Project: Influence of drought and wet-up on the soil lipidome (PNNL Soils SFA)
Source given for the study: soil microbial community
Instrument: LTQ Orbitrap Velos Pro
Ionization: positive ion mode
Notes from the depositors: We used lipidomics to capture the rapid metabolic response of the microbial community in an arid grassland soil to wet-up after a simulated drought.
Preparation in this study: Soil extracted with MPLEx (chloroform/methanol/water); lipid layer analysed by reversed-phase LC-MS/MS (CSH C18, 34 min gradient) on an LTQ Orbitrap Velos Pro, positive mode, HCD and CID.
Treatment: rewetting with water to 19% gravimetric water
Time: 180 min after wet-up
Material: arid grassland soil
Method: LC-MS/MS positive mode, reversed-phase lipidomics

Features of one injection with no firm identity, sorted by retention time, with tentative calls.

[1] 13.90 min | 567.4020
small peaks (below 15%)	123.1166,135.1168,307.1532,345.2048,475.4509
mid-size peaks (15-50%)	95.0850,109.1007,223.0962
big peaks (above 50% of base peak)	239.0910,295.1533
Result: [M+H]+ of C36H54O5; a weak lead is Furoadhyperforin B, CCC(C)C(=O)C12C(=O)C3=C(OC(C(C)(C)O)C3)C(CC=C(C)C)(CC(CC=C(C)C)C1(C)CCC=C(C)C)C2=O or something close to it. Class: Prenol lipids.
Annotated peaks: 95.0850 C7H11+; 109.1007 C8H13+; 123.1166 C9H15+; 135.1168 C10H15+; 223.0962 C12H15O4+; 239.0910 C12H15O5+; 295.1533 C16H23O5+; 307.1532 C17H23O5+; 345.2048 C21H29O4+

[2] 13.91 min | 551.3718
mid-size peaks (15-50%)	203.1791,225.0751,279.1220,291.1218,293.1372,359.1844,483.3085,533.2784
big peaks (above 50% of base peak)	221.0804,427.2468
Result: Best ion formula, uncertain: C35H51O5+. Class: Prenol lipids.
Candidates for C35H50O5 [M+H]+, with the chance of each: CC(C)=CCCC1(C)C(CC=C(C)C)CC2(CC=C(C)C)C(=O)C1(C(=O)C(C)C)C(=O)C1=C2OC(C)(C)C2OC12 (in silico) 0.06; CC(C)=CCCC(C)=CCC12CC3C(C4OC4(C)C)C(CC=C(C)C)(C1=O)C(=O)C(C(=O)C(C)C)(C2=O)C3(C)C 0.04; not listed 0.90
Annotated peaks: 203.1791 C15H23+; 221.0804 C12H13O4+; 225.0751 C11H13O5+; 279.1220 C15H19O5+; 291.1218 C16H19O5+; 293.1372 C16H21O5+; 359.1844 C21H27O5+; 427.2468 C26H35O5+; 483.3085 C30H43O5+ (loss of C5H8)

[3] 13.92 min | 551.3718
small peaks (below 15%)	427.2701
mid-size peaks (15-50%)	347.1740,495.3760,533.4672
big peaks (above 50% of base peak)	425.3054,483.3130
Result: Best ion formula, uncertain: C35H51O5+. A better scan would help confirm this.

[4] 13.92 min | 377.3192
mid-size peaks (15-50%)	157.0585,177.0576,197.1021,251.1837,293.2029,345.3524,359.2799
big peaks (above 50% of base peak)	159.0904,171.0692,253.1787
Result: The ion is C28H41+. A better scan would help confirm this. Much of the strong signal is not assigned to this ion.

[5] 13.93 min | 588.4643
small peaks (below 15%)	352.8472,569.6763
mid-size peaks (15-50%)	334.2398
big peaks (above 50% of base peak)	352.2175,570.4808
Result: The ion is C33H66NO5S+. A better scan would help confirm this.

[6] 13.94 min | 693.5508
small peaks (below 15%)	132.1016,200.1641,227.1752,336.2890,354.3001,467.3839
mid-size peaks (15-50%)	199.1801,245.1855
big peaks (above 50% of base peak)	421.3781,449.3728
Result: Small ions: 132.1016 C6H14NO2+. Tentative formulas, best first: C37H78N2O7P+ (98% of fragment height). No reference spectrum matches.

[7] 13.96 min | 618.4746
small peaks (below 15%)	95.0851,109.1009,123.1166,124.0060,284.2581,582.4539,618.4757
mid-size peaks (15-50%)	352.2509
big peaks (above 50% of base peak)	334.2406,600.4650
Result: [M+H]+ of C34H67NO6S; a weak lead is CCCCCCCCCCCC=CCCCCCCC(O)C(=O)NC(CS(=O)(=O)O)C(O)CCCCCCCCCC or something close to it. Class: Fatty Acyls.
Annotated peaks: 95.0851 C7H11+; 109.1009 C8H13+; 123.1166 C9H15+; 124.0060 C2H6NO3S+; 284.2581 C17H34NO2+; 334.2406 C17H36NO3S+; 352.2509 C17H38NO4S+; 582.4539 C34H64NO4S+ (loss of 2 H2O); 600.4650 C34H66NO5S+ (loss of H2O); 618.4757 C34H68NO6S+ precursor

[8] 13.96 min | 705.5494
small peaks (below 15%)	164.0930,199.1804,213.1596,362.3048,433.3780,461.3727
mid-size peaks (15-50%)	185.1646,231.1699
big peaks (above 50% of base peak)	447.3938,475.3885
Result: Small ions: 164.0930 C7H10N5+. No confident formula. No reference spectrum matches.

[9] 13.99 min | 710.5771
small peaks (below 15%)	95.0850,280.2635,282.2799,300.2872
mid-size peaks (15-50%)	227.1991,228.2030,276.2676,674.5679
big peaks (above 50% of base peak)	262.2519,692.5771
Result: Small ions: 95.0850 C7H11+. No confident formula. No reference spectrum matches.

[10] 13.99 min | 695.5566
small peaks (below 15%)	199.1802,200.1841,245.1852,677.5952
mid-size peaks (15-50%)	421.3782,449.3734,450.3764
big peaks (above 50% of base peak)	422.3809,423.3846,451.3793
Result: Reads as inorganic or metal-containing ion. A better scan would help confirm this.

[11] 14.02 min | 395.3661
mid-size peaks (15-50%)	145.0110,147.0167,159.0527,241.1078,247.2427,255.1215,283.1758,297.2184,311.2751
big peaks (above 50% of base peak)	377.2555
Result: Best ion formula, uncertain: C29H47+. A better scan would help confirm this. Much of the strong signal is not assigned to this ion.

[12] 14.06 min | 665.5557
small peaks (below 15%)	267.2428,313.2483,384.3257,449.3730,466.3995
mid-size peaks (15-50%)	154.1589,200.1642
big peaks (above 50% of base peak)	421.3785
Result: Small ions: 154.1589 C10H20N+. Tentative formulas, best first: C38H73N4O5+ (93% of fragment height). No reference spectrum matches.

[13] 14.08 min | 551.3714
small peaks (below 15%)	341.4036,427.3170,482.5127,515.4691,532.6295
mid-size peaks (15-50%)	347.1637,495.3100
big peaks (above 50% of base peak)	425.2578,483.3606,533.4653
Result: Best ion formula, uncertain: C35H51O5+. A better scan would help confirm this.

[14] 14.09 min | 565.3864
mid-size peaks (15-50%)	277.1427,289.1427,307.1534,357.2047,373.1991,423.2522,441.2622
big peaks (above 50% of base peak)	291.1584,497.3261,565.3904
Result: Likely formula C36H52O5 ([M+H]+, ion C36H53O5+).
Annotated peaks: 277.1427 C16H21O4+; 289.1427 C17H21O4+; 291.1584 C17H23O4+; 307.1534 C17H23O5+; 357.2047 C22H29O4+; 373.1991 C22H29O5+; 423.2522 C27H35O4+; 441.2622 C27H37O5+; 497.3261 C31H45O5+ (loss of C5H8); 565.3904 C36H53O5+ precursor

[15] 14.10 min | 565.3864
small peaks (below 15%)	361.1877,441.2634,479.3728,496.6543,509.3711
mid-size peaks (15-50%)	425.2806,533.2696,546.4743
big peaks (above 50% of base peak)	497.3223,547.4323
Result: The ion is C36H53O5+. A better scan would help confirm this.

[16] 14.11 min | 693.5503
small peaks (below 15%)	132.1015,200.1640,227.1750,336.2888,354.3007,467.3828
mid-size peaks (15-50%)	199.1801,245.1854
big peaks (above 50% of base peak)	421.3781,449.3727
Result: Small ions: 132.1015 C6H14NO2+. Tentative formulas, best first: C39H73N4O6+ (96% of fragment height). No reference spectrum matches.

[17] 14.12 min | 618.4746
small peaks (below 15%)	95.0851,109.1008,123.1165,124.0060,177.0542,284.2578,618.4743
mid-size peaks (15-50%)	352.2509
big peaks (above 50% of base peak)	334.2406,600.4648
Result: [M+H]+ of C34H67NO6S; a weak lead is CCCCCCCCCCCC=CCCCCCCC(O)C(=O)NC(CS(=O)(=O)O)C(O)CCCCCCCCCC or something close to it. Class: Fatty Acyls.
Annotated peaks: 95.0851 C7H11+; 109.1008 C8H13+; 123.1165 C9H15+; 124.0060 C2H6NO3S+; 177.0542 C10H9O3+; 284.2578 C17H34NO2+; 334.2406 C17H36NO3S+; 352.2509 C17H38NO4S+; 600.4648 C34H66NO5S+ (loss of H2O); 618.4743 C34H68NO6S+ precursor

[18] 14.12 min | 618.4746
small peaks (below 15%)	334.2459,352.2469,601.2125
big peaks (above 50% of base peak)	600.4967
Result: The ion is C34H68NO6S+. A better scan would help confirm this. Much of the strong signal is not assigned to this ion.

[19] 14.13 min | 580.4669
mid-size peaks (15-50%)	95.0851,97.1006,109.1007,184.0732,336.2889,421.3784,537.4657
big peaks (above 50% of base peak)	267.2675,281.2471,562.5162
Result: Small ions: 109.1007 C8H13+, 97.1006 C7H13+, 95.0851 C7H11+. No confident formula. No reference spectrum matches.

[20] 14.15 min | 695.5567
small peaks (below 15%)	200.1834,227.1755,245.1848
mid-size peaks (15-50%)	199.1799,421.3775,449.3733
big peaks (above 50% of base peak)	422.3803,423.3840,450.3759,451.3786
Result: Reads as inorganic or metal-containing ion. A better scan would help confirm this.

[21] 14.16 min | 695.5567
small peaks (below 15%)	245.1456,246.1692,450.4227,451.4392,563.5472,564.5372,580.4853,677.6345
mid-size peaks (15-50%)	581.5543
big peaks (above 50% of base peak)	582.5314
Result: Reads as inorganic or metal-containing ion. A better scan would help confirm this.

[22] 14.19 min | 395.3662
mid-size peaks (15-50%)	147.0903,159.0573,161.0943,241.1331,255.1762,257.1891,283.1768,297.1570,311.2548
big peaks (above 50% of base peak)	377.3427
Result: Best ion formula, uncertain: C29H47+. A better scan would help confirm this. Much of the strong signal is not assigned to this ion.

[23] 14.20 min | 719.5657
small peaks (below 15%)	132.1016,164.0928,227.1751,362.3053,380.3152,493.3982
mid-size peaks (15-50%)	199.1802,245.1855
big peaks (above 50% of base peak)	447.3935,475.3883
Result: Small ions: 164.0928 C7H10N5+, 132.1016 C6H14NO2+. Tentative formulas, best first: C41H75N4O6+ (94% of fragment height). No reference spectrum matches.

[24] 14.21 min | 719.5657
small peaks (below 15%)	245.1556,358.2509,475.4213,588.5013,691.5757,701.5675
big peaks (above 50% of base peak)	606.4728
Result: Tentative formulas, best first: C39H80N2O7P+ (66% of fragment height). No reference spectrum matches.

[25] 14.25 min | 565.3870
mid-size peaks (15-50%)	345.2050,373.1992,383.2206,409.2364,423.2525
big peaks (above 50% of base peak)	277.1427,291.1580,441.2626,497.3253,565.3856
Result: Likely formula C36H52O5 ([M+H]+, ion C36H53O5+). Class: Prenol lipids.
Annotated peaks: 277.1427 C16H21O4+; 291.1580 C17H23O4+; 345.2050 C21H29O4+; 373.1992 C22H29O5+; 383.2206 C24H31O4+; 409.2364 C26H33O4+; 423.2525 C27H35O4+; 441.2626 C27H37O5+; 497.3253 C31H45O5+ (loss of C5H8); 565.3856 C36H53O5+ precursor

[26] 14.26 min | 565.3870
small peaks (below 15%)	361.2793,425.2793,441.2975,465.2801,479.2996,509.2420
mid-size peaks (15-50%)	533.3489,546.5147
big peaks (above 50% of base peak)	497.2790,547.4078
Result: The ion is C36H53O5+. A better scan would help confirm this. Much of the strong signal is not assigned to this ion.

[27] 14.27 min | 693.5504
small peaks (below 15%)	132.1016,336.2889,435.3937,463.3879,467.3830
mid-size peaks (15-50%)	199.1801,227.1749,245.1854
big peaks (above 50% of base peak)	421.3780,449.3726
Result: Small ions: 132.1016 C6H14NO2+. Tentative formulas, best first: C39H73N4O6+ (93% of fragment height). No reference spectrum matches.

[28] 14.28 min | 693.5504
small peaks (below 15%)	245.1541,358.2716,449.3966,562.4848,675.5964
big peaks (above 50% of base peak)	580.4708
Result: Tentative formulas, best first: C37H78N2O7P+ (80% of fragment height). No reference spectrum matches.

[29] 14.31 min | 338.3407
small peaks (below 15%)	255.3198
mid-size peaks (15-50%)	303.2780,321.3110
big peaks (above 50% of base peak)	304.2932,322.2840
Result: Best ion formula, uncertain: C22H44NO+. A better scan would help confirm this. Much of the strong signal is not assigned to this ion.

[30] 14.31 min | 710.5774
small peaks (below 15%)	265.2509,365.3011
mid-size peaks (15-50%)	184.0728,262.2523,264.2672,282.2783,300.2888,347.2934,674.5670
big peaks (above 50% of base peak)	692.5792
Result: No confident formula. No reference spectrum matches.
